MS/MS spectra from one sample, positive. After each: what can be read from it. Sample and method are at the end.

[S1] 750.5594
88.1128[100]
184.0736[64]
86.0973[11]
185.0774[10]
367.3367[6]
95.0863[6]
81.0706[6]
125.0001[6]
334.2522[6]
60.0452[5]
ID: Ion formula probably C40H81NO9P+. A better scan would help confirm this. Retention time: 14.2 min.
Peak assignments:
  60.0452 = C2H6NO+
  81.0706 = C6H9+
  86.0973 = C5H12N+
  88.1128 = C5H14N+
  95.0863 = C7H11+
  125.0001 = C2H6O4P+
  367.3367 = C27H43+

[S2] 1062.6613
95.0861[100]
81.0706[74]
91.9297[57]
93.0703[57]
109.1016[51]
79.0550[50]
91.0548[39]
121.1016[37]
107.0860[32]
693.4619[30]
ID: Small ions: 121.1016 C9H13+, 109.1016 C8H13+, 107.0860 C8H11+, 95.0861 C7H11+, 93.0703 C7H9+, 91.0548 C7H7+, 81.0706 C6H9+, 79.0550 C6H7+. Commonly read as 91.0548 (benzyl or tropylium), though other structures fit. Retention time: 14.2 min.

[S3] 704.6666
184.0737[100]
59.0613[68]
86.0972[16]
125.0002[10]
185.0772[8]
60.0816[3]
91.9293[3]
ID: Small ions: 86.0972 C5H12N+, 59.0613 C2H7N2+. Retention time: 14.2 min.

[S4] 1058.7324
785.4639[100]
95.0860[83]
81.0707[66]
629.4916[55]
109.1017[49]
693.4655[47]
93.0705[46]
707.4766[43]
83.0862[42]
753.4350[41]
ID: Small ions: 109.1017 C8H13+, 95.0860 C7H11+, 93.0705 C7H9+, 83.0862 C6H11+, 81.0707 C6H9+. Retention time: 14.2 min.

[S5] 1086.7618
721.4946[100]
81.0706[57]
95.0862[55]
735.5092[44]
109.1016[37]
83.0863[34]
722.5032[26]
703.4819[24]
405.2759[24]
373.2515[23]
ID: Small ions: 109.1016 C8H13+, 95.0862 C7H11+, 83.0863 C6H11+, 81.0706 C6H9+. Retention time: 14.2 min.

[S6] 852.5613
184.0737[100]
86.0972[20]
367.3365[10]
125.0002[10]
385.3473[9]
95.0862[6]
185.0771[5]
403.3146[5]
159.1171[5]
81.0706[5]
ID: Small ions: 95.0862 C7H11+, 86.0972 C5H12N+. Retention time: 14.3 min.

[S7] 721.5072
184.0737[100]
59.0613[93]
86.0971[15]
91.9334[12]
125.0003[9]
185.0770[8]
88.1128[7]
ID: Small ions: 88.1128 C5H14N+, 86.0971 C5H12N+, 59.0613 C2H7N2+. Retention time: 14.3 min.

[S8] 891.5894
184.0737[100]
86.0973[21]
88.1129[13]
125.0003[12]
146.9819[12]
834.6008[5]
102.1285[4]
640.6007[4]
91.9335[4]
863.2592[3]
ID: Small ions: 88.1129 C5H14N+, 86.0973 C5H12N+. Retention time: 14.3 min.

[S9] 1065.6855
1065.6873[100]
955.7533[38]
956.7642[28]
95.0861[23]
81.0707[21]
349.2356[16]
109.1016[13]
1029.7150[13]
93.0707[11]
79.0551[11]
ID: Neutral losses: HCl to 1029.7150. Small ions: 109.1016 C8H13+, 95.0861 C7H11+, 93.0707 C7H9+, 81.0707 C6H9+, 79.0551 C6H7+. Retention time: 14.3 min.

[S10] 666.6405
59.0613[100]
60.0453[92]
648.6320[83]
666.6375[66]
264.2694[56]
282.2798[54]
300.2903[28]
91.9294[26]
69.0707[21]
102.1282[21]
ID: Composition C42H84NO4+; not identified further. Retention time: 14.3 min.
Peak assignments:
  60.0453 = C2H6NO+
  69.0707 = C5H9+
  102.1282 = C6H16N+
  264.2694 = C18H34N+
  282.2798 = C18H36NO+
  300.2903 = C18H38NO2+
  648.6320 = C42H82NO3+ (loss of H2O)
  666.6375 = C42H84NO4+ (precursor)

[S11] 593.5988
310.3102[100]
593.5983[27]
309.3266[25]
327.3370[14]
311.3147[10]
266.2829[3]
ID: Likely CCCCCCCCCCCCCCCCCC(=O)NCCNC(=O)CCCCCCCCCCCCCCCCC or a close isomer (C38H76N2O2, [M+H]+). Retention time: 14.4 min.
Structure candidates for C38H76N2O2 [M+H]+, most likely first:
  CCCCCCCCCCCCCCCCCC(=O)NCCNC(=O)CCCCCCCCCCCCCCCCC 0.75
  not listed 0.25
Peak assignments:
  309.3266 = C20H41N2+
  310.3102 = C20H40NO+
  327.3370 = C20H43N2O+
  593.5983 = C38H77N2O2+ (precursor)

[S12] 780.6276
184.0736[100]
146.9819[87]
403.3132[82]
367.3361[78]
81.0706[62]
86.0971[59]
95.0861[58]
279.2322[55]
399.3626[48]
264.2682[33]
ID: Small ions: 95.0861 C7H11+, 86.0971 C5H12N+, 81.0706 C6H9+. Retention time: 14.4 min.

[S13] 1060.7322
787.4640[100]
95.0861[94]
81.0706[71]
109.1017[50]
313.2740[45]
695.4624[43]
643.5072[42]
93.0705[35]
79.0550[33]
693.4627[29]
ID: Small ions: 109.1017 C8H13+, 95.0861 C7H11+, 93.0705 C7H9+, 81.0706 C6H9+, 79.0550 C6H7+. Retention time: 14.4 min.

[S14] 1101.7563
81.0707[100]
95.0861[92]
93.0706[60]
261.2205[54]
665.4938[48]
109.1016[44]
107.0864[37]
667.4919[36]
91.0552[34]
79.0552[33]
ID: Small ions: 109.1016 C8H13+, 107.0864 C8H11+, 95.0861 C7H11+, 93.0706 C7H9+, 91.0552 C7H7+, 81.0707 C6H9+, 79.0552 C6H7+. Commonly read as 91.0552 (benzyl or tropylium), though other structures fit. Retention time: 14.4 min.

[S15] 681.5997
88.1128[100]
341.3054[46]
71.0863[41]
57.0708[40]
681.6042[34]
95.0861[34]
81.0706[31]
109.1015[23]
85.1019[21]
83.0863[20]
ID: Ion formula probably C42H81O6+. A better scan would help confirm this. Retention time: 14.4 min.
Peak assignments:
  57.0708 = C4H9+
  71.0863 = C5H11+
  81.0706 = C6H9+
  83.0863 = C6H11+
  85.1019 = C6H13+
  95.0861 = C7H11+
  109.1015 = C8H13+
  341.3054 = C21H41O3+
  681.6042 = C42H81O6+ (precursor)

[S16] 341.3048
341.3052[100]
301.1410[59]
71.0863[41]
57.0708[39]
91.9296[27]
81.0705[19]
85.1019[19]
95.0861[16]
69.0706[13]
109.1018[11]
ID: Composition C21H41O3+; not identified further. Retention time: 14.4 min.
Peak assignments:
  57.0708 = C4H9+
  69.0706 = C5H9+
  71.0863 = C5H11+
  81.0705 = C6H9+
  85.1019 = C6H13+
  95.0861 = C7H11+
  109.1018 = C8H13+
  341.3052 = C21H41O3+ (precursor)

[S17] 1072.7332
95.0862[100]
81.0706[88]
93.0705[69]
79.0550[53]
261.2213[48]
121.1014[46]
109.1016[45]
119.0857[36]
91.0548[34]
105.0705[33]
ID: Small ions: 121.1014 C9H13+, 119.0857 C9H11+, 109.1016 C8H13+, 105.0705 C8H9+, 95.0862 C7H11+, 93.0705 C7H9+, 91.0548 C7H7+, 81.0706 C6H9+, 79.0550 C6H7+. Commonly read as 91.0548 (benzyl or tropylium), though other structures fit. Retention time: 14.4 min.

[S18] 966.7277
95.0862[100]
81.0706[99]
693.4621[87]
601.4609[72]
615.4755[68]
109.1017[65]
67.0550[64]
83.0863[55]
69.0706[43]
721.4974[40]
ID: Small ions: 109.1017 C8H13+, 95.0862 C7H11+, 83.0863 C6H11+, 81.0706 C6H9+, 69.0706 C5H9+, 67.0550 C5H7+. Retention time: 14.5 min.

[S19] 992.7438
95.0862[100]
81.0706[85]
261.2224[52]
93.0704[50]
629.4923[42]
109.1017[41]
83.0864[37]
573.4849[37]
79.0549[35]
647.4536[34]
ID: Small ions: 109.1017 C8H13+, 95.0862 C7H11+, 93.0704 C7H9+, 83.0864 C6H11+, 81.0706 C6H9+, 79.0549 C6H7+. Retention time: 14.5 min.

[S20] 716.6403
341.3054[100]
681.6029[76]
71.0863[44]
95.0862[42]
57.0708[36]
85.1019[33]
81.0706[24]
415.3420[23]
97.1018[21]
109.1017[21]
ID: [M+NH4]+ of C42H82O7; a weak lead is CCCCCCCCCCCCCCCCCC(=O)OCC(O)COCC(CO)OC(=O)CCCCCCCCCCCCCCCCC or something close to it. Likely class: Glycerolipids. Retention time: 14.5 min.
Structure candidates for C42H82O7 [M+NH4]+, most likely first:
  CCCCCCCCCCCCCCCCCC(=O)OCC(O)COCC(O)COC(=O)CCCCCCCCCCCCCCCCC 0.09
  CCCCCCCCCCCCCCCCCC(=O)OCC(COCC(O)CO)OC(=O)CCCCCCCCCCCCCCCCC 0.07
  CCCCCCCCCCCCCCCCCC(=O)OCC(O)COCC(CO)OC(=O)CCCCCCCCCCCCCCCCC 0.05
  CCCCCCCCCCCCCCCCCC(=O)OC(CO)COCC(CO)OC(=O)CCCCCCCCCCCCCCCCC 0.03
  not listed 0.76
Peak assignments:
  57.0708 = C4H9+
  71.0863 = C5H11+
  81.0706 = C6H9+
  85.1019 = C6H13+
  95.0862 = C7H11+
  97.1018 = C7H13+
  109.1017 = C8H13+
  341.3054 = C21H41O3+
  415.3420 = C24H47O5+
  681.6029 = C42H81O6+ (loss of H2O + NH3)

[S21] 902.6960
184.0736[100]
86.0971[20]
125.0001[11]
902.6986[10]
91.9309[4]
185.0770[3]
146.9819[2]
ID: C54H97NO7P+; most likely C54H96NO7P as [M+H]+. No structure assigned. Retention time: 14.5 min.
Peak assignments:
  86.0971 = C5H12N+
  125.0001 = C2H6O4P+
  902.6986 = C54H97NO7P+ (precursor)

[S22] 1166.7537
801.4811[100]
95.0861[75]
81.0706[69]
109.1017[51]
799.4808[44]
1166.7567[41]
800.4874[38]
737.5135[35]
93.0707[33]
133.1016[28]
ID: Small ions: 133.1016 C10H13+, 109.1017 C8H13+, 95.0861 C7H11+, 93.0707 C7H9+, 81.0706 C6H9+. Retention time: 14.5 min.

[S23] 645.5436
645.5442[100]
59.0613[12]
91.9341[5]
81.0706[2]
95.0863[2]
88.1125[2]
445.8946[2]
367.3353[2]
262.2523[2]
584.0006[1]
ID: Ion formula probably C39H74NaO5+. Retention time: 14.5 min.

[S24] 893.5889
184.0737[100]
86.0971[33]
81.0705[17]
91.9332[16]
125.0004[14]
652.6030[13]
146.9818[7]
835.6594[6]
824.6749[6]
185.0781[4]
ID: Small ions: 86.0971 C5H12N+, 81.0705 C6H9+. Retention time: 14.5 min.

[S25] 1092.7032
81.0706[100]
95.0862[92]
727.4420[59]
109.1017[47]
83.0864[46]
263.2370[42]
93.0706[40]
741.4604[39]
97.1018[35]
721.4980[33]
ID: Small ions: 109.1017 C8H13+, 97.1018 C7H13+, 95.0862 C7H11+, 93.0706 C7H9+, 83.0864 C6H11+, 81.0706 C6H9+. Retention time: 14.5 min.

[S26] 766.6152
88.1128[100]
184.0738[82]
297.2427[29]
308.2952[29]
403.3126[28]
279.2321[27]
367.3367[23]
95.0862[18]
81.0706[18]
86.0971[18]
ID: Small ions: 95.0862 C7H11+, 88.1128 C5H14N+, 86.0971 C5H12N+, 81.0706 C6H9+. Retention time: 14.5 min.

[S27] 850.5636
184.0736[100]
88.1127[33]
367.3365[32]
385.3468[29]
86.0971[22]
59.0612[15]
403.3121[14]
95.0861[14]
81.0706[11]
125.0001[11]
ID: Small ions: 95.0861 C7H11+, 88.1127 C5H14N+, 86.0971 C5H12N+, 81.0706 C6H9+, 59.0612 C2H7N2+. Retention time: 14.5 min.

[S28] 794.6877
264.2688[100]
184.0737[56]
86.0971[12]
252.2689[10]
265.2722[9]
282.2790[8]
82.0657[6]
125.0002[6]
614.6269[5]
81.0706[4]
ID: Small ions: 86.0971 C5H12N+, 82.0657 C5H8N+. Retention time: 14.5 min.

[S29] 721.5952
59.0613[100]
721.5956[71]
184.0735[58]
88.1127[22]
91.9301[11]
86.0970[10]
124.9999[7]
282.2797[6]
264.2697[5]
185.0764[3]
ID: Small ions: 88.1127 C5H14N+, 86.0970 C5H12N+, 59.0613 C2H7N2+. Retention time: 14.5 min.

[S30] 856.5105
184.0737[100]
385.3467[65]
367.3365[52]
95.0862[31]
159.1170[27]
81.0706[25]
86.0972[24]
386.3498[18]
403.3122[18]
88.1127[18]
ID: Small ions: 95.0862 C7H11+, 88.1127 C5H14N+, 86.0972 C5H12N+, 81.0706 C6H9+. Retention time: 14.6 min.

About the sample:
Organism: Homo sapiens
MS platform: Q-Exactive
Preparation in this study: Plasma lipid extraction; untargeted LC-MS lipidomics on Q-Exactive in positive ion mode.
Material: plasma
Method: positive mode LC-MS, Q-Exactive
Clinical group: early-stage lung cancer
Data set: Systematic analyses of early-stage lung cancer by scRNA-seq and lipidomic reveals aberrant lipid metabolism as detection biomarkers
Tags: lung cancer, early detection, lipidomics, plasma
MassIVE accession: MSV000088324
